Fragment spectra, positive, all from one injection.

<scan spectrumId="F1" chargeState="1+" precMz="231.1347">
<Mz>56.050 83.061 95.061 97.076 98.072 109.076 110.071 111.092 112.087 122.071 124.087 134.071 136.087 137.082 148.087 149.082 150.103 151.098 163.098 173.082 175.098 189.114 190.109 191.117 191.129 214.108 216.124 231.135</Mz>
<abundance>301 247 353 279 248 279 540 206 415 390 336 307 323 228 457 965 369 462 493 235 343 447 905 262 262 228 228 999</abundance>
<ann>"C3H6N+ (C8H9N5 lost)" "C4H7N2+ (C7H8N4 lost)" "C5H7N2+ (C6H8N4 lost)" "C5H9N2+ (C6H6N4 lost)" "C4H8N3+ (C7H7N3 lost)" "C6H9N2+ (C5H6N4 lost)" "C5H8N3+ (C6H7N3 lost)" "C6H11N2+ (C5H4N4 lost)" "C5H10N3+ (C6H5N3 lost)" "C6H8N3+ (C5H7N3 lost)" "C6H10N3+ (C5H5N3 lost)" "C7H8N3+ (C4H7N3 lost)" "C7H10N3+ (C4H5N3 lost)" "C6H9N4+ (C5H6N2 lost)" "C8H10N3+ (C3H5N3 lost)" "C7H9N4+ (C4H6N2 lost)" "C8H12N3+ (C3H3N3 lost)" "C7H11N4+ (C4H4N2 lost)" "C8H11N4+ (C3H4N2 lost)" "C9H9N4+ (C2H6N2 lost)" "C9H11N4+ (C2H4N2 lost)" "C10H13N4+ (CH2N2 lost)" "C9H12N5+ (C2H3N lost)" "C9H13N5+•" "C10H15N4+ (CN2 lost)" "C11H12N5+ (NH3 lost)" "" "C11H15N6+ precursor"</ann>
</scan>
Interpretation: Ion formula probably C11H15N6+. A better scan would help confirm this. RT = 8.0 min

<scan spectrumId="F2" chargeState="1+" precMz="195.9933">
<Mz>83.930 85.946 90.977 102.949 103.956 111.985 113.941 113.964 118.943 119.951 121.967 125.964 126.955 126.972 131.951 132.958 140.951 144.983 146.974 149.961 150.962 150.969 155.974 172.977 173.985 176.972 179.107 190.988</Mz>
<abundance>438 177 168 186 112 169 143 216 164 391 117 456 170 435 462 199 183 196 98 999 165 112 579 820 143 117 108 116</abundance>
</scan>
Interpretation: Reads as inorganic or metal-containing ion. RT = 9.4 min

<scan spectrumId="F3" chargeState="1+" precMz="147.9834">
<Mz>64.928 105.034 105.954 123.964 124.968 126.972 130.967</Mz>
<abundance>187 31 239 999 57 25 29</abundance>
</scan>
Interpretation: Reads as inorganic or metal-containing ion. RT = 8.5 min

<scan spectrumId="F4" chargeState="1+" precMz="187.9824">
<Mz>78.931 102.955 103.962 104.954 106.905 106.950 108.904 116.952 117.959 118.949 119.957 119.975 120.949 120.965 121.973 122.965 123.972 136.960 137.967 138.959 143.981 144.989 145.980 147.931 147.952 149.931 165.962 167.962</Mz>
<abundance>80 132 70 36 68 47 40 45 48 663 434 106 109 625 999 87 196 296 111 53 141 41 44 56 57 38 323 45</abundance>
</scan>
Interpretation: Reads as inorganic or metal-containing ion. RT = 8.3 min

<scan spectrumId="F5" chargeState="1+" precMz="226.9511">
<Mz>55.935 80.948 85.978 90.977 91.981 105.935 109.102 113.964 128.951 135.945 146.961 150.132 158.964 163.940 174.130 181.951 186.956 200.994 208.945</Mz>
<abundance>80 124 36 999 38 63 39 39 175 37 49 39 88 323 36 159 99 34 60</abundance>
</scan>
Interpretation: Reads as inorganic or metal-containing ion. RT = 9.4 min

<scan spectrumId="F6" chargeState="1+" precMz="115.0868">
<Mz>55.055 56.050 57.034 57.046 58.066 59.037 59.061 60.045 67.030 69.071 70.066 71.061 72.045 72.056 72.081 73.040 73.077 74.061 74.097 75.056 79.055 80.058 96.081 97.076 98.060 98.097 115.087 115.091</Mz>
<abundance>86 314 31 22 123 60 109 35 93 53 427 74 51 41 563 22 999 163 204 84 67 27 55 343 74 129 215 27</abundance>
<ann>"C4H7+ (CH4N2O lost)" "C3H6N+ (C2H5NO lost)" "" "" "C3H8N+ (C2H3NO lost)" "" "C2H7N2+ (C3H4O lost)" "" "C3H3N2+ (C2H8O lost)" "" "C4H8N+ (CH3NO lost)" "C3H7N2+ (C2H4O lost)" "C3H6NO+ (C2H5N lost)" "" "C4H10N+ (HNCO lost)" "" "C3H9N2+ (C2H2O lost)" "C3H8NO+ (C2H3N lost)" "" "C2H7N2O+ (C3H4 lost)" "" "" "" "C5H9N2+ (H2O lost)" "C5H8NO+ (NH3 lost)" "" "C5H11N2O+ precursor" ""</ann>
</scan>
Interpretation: Likely formula C5H10N2O ([M+H]+, ion C5H11N2O+). RT = 8.2 min

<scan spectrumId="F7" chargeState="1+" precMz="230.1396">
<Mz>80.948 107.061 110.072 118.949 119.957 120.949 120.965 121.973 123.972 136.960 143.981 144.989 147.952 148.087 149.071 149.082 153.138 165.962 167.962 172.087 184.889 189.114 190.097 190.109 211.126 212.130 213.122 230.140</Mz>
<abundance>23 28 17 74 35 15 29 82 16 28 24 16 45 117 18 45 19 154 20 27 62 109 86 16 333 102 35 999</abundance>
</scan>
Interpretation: Ion formula C12H16N5+; adduct and structure open. A better scan would help confirm this. RT = 8.3 min

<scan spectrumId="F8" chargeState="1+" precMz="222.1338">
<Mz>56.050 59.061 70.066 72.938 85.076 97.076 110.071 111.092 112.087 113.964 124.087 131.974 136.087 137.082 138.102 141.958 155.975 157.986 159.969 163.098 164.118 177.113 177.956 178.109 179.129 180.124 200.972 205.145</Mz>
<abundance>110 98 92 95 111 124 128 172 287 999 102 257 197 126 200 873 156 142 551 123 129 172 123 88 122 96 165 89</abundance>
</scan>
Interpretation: Precursor loses HNCO to 179.129, CH3NO to 177.113. Fragments with one fitting formula: 164.118 C9H14N3+, 163.098 C8H11N4+, 138.102 C7H12N3+, 137.082 C6H9N4+, 136.087 C7H10N3+, 124.087 C6H10N3+, 112.087 C5H10N3+, 111.092 C6H11N2+, 110.071 C5H8N3+, 97.076 C5H9N2+, 85.076 C4H9N2+. Formula: undetermined. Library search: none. RT = 8.1 min

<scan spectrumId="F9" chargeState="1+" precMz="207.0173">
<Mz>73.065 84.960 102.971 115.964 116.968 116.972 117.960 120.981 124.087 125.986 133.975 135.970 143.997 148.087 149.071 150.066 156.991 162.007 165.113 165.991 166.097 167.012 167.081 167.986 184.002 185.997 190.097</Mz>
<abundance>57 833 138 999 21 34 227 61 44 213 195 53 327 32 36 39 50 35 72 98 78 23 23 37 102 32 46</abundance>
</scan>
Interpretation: Reads as inorganic or metal-containing ion. A better scan would help confirm this. RT = 8.3 min

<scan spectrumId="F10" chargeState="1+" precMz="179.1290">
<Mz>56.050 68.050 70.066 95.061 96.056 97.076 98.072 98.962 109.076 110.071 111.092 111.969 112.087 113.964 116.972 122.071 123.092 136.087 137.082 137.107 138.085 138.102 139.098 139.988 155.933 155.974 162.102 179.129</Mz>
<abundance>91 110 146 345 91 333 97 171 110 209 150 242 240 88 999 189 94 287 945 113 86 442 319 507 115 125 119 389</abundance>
<ann>"C3H6N+ (C6H9N3 lost)" "C4H6N+ (C5H9N3 lost)" "C4H8N+ (C5H7N3 lost)" "C5H7N2+ (C4H8N2 lost)" "C4H6N3+ (C5H9N lost)" "C5H9N2+ (C4H6N2 lost)" "C4H8N3+ (C5H7N lost)" "" "C6H9N2+ (C3H6N2 lost)" "C5H8N3+ (C4H7N lost)" "C6H11N2+ (C3H4N2 lost)" "" "C5H10N3+ (C4H5N lost)" "" "" "C6H8N3+ (C3H7N lost)" "C7H11N2+ (C2H4N2 lost)" "C7H10N3+ (C2H5N lost)" "C6H9N4+ (C3H6 lost)" "C8H13N2+ (CH2N2 lost)" "" "C7H12N3+ (C2H3N lost)" "C6H11N4+ (C3H4 lost)" "" "" "" "C9H12N3+ (NH3 lost)" "C9H15N4+ precursor"</ann>
</scan>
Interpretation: Ion formula probably C9H15N4+. RT = 8.2 min

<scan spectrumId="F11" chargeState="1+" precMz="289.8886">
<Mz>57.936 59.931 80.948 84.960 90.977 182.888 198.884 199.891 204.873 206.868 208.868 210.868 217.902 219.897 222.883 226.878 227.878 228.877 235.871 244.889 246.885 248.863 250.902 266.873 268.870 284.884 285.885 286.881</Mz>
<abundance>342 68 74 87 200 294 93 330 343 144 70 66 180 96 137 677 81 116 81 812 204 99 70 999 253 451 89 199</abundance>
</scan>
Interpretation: Reads as inorganic or metal-containing ion. RT = 8.4 min

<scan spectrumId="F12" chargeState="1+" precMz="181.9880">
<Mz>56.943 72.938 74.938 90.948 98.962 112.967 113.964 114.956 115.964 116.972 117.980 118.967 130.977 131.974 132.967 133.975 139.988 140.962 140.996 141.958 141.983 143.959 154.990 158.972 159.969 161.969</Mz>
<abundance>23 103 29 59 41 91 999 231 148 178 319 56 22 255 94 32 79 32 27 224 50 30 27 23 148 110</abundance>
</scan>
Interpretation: Reads as inorganic or metal-containing ion. RT = 8.3 min

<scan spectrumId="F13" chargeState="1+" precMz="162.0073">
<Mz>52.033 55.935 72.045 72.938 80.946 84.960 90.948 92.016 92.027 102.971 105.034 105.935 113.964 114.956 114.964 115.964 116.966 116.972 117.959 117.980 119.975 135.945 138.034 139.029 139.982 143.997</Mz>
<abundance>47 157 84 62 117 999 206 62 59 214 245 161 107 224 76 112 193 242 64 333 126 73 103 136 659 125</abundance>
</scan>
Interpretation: Reads as inorganic or metal-containing ion. RT = 9.5 min

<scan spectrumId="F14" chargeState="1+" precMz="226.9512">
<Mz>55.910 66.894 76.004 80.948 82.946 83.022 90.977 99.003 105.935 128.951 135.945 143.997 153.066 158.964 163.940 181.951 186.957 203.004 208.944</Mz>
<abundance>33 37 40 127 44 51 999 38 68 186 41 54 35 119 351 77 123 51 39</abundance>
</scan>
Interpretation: Reads as inorganic or metal-containing ion. RT = 10.0 min

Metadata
Organism: Homo sapiens
Mass spectrometer: Q Exactive
Material: blood plasma
Project: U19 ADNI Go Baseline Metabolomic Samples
